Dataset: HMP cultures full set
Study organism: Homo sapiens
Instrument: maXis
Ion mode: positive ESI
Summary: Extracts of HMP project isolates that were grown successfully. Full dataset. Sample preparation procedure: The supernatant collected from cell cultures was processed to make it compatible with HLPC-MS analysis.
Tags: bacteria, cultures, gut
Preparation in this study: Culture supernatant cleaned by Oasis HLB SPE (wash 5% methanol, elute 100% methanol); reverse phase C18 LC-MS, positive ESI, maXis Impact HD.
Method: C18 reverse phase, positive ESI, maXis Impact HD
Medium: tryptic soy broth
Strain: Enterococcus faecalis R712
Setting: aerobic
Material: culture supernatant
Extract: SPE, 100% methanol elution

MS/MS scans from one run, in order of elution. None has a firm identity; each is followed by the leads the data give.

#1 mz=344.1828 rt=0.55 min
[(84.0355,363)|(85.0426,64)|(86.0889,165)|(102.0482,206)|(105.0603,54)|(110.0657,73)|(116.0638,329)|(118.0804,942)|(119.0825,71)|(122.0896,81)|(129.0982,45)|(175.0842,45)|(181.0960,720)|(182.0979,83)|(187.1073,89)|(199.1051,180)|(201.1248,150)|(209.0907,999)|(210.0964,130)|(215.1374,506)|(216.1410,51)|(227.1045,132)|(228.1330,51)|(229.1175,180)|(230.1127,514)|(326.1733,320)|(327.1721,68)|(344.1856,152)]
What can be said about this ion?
Neutral losses: H2O to 326.1733. Peaks explained: 230.1127 C9H16N3O4+, 209.0907 C10H13N2O3+, 181.0960 C9H13N2O2+. C15H26N3O6+; most likely C15H25N3O6 as [M+H]+. No structure assigned. Confidence 0.74.

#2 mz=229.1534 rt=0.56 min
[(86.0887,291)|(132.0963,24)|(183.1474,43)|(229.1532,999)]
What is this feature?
Neutral losses: CH2O2 to 183.1474. Tentative composition C11H21N2O3+. This scan alone may not settle the call.

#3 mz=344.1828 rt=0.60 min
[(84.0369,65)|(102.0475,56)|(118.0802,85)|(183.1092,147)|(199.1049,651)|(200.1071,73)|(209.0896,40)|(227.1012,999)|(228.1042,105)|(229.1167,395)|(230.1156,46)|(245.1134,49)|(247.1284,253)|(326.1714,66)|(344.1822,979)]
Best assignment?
Peaks explained: 326.1714 C15H24N3O5+, 247.1284 C10H19N2O5+, 245.1134 C10H17N2O5+, 230.1156 C14H16NO2+, 229.1167 C10H17N2O4+, 227.1012 C10H15N2O4+. Tentatively Pro-Glu-Val, CC(C)C(NC(=O)C(CCC(=O)O)NC(=O)C1CCCN1)C(=O)O or a related isomer (C15H25N3O6, [M+H]+). Confidence 0.62.
Candidates for C15H25N3O6 [M+H]+, with the chance of each: Pro-Glu-Val, CC(C)C(NC(=O)C(CCC(=O)O)NC(=O)C1CCCN1)C(=O)O, p=0.62 | something else, p=0.38

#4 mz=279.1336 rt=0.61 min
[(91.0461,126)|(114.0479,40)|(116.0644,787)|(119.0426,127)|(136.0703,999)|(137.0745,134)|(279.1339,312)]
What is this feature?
The ion is C14H19N2O4+. This scan alone may not settle the call. Much of the strong signal is not assigned to this ion.

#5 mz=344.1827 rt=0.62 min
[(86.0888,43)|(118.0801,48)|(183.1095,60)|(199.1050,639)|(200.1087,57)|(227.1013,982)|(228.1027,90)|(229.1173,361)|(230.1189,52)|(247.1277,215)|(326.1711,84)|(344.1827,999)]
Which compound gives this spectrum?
Tentatively Pro-Glu-Val, CC(C)C(NC(=O)C(CCC(=O)O)NC(=O)C1CCCN1)C(=O)O or a related isomer (C15H25N3O6, [M+H]+). Likely class: Carboxylic acids and derivatives. Confidence 0.63.
Candidates for C15H25N3O6 [M+H]+, with the chance of each: Pro-Glu-Val, CC(C)C(NC(=O)C(CCC(=O)O)NC(=O)C1CCCN1)C(=O)O, p=0.63 | something else, p=0.37

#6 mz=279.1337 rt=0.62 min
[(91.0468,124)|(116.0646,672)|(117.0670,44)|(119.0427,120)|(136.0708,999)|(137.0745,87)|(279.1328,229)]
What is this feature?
Tentative composition C14H19N2O4+. This scan alone may not settle the call. Much of the strong signal is not assigned to this ion.

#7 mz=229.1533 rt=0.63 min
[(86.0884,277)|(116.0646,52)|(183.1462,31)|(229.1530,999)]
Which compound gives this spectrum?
Neutral losses: CH2O2 to 183.1462. Tentative composition C11H21N2O3+. This scan alone may not settle the call.

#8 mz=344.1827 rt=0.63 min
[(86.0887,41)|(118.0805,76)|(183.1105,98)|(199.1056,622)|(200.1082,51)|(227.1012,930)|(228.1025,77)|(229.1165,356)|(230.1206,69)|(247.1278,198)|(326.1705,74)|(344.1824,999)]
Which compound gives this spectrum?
Tentatively Pro-Glu-Val, CC(C)C(NC(=O)C(CCC(=O)O)NC(=O)C1CCCN1)C(=O)O or a related isomer (C15H25N3O6, [M+H]+). Confidence 0.62.
Candidates for C15H25N3O6 [M+H]+, with the chance of each: Pro-Glu-Val, CC(C)C(NC(=O)C(CCC(=O)O)NC(=O)C1CCCN1)C(=O)O, p=0.62 | something else, p=0.38
